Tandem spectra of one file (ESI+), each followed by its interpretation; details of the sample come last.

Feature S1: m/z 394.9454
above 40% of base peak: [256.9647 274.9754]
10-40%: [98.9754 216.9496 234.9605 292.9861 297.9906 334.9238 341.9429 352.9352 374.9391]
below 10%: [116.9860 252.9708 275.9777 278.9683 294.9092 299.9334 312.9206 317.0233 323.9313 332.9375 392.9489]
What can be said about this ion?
Likely inorganic or metal-containing ion. Estimated probability 0.65.

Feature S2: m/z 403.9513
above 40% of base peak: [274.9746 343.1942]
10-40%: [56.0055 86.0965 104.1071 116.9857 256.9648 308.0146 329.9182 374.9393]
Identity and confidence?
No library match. No formula scored well. Small ions: 104.1071 C5H14NO+, 86.0965 C5H12N+.

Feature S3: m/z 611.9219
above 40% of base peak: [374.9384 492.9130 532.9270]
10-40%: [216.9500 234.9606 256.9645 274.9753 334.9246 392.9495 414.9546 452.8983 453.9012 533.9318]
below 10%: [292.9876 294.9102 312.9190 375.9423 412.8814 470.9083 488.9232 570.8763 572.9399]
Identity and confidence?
Likely inorganic or metal-containing ion. Estimated probability 0.65.

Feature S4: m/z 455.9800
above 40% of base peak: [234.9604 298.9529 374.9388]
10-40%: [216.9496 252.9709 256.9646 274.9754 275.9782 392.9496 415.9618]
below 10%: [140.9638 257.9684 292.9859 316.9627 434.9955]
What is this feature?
Likely inorganic or metal-containing ion. Estimated probability 0.65.

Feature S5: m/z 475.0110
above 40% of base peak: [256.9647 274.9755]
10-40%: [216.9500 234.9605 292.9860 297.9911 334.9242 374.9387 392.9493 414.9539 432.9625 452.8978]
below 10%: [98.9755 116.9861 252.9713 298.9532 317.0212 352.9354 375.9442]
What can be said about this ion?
Likely inorganic or metal-containing ion. Estimated probability 0.65.

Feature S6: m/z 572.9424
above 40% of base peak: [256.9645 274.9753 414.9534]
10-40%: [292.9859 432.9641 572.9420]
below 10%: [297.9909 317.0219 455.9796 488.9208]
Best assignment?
Likely inorganic or metal-containing ion. Estimated probability 0.80.

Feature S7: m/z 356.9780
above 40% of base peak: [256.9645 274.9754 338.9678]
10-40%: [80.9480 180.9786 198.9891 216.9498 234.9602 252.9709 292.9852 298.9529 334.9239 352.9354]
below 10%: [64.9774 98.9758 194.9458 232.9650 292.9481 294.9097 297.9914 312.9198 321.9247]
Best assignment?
Likely inorganic or metal-containing ion. Estimated probability 0.65.

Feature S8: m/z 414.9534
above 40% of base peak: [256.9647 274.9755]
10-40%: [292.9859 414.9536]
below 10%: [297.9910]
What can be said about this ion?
Likely inorganic or metal-containing ion. Estimated probability 0.80.

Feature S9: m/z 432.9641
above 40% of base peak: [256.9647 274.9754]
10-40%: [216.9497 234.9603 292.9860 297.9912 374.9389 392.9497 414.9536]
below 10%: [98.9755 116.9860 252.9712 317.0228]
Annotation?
Likely inorganic or metal-containing ion. Estimated probability 0.65.

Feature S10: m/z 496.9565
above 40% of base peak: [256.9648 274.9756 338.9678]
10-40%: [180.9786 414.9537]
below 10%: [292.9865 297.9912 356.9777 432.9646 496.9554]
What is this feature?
Likely inorganic or metal-containing ion. Estimated probability 0.80.

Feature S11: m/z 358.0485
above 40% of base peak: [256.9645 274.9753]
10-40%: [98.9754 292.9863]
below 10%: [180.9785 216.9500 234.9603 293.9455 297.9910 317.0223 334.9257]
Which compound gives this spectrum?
Likely inorganic or metal-containing ion. Estimated probability 0.65.

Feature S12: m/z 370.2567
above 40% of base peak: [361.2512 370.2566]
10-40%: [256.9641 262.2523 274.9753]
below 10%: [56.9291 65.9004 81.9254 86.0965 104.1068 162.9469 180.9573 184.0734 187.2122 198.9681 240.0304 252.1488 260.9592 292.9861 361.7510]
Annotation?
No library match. No formula scored well. Small ions: 104.1068 C5H14NO+, 86.0965 C5H12N+.

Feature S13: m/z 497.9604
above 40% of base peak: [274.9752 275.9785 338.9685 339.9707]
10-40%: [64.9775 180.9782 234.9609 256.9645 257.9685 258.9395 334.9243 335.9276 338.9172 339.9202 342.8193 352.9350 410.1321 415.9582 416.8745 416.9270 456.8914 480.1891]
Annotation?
Likely inorganic or metal-containing ion. Estimated probability 0.65.

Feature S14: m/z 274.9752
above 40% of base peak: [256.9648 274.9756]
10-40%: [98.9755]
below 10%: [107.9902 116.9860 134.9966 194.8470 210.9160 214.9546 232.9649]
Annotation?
Likely inorganic or metal-containing ion. Estimated probability 0.80.

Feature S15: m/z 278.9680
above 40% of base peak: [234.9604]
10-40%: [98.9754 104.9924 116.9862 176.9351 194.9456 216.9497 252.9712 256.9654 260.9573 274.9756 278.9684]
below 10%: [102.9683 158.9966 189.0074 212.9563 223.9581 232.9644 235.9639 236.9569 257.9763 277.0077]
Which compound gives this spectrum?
Likely inorganic or metal-containing ion. Estimated probability 0.80.

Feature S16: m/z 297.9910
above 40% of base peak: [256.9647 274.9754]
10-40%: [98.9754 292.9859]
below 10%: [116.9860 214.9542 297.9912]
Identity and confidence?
Likely inorganic or metal-containing ion. Estimated probability 0.80.

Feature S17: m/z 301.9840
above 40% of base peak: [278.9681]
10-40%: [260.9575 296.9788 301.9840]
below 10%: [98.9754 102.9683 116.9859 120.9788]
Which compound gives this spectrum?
Likely inorganic or metal-containing ion. Estimated probability 0.65.

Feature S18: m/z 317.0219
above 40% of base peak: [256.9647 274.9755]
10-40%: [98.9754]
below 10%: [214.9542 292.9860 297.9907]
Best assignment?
Likely inorganic or metal-containing ion. Estimated probability 0.80.

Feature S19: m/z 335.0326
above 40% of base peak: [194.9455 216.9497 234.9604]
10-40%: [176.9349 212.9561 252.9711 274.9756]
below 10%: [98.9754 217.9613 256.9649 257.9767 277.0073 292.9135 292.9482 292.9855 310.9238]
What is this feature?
Likely inorganic or metal-containing ion. Estimated probability 0.65.

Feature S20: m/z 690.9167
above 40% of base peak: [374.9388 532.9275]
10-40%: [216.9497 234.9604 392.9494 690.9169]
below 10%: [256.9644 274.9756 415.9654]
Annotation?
Likely inorganic or metal-containing ion. Estimated probability 0.65.

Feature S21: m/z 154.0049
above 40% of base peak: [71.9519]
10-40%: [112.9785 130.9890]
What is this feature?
Likely inorganic or metal-containing ion. Estimated probability 0.65.

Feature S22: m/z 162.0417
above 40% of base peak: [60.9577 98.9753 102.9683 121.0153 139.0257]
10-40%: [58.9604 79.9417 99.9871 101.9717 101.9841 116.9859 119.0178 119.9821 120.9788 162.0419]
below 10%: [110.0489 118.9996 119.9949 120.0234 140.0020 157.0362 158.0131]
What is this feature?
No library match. No formula scored well. Precursor loses C3H9N to 102.9683.
